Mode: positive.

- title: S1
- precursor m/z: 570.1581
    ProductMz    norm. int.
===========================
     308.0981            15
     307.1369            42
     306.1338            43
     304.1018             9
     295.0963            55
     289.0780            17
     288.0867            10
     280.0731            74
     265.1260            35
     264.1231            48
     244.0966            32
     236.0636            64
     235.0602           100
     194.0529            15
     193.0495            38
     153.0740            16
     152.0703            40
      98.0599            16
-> Low-mass fragments fit 152.0703 C8H10NO2+, 98.0599 C5H8NO+. It comes off at 7.8 min.

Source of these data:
Species: Piper
MS platform: Orbitrap ID-X
Preparation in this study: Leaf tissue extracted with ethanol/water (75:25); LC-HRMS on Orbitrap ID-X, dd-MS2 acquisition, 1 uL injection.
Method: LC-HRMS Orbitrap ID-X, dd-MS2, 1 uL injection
Material: leaf
Extract: ethanol/water 75:25
Data set: Piper Plants LC-HRMS Screening
Accession: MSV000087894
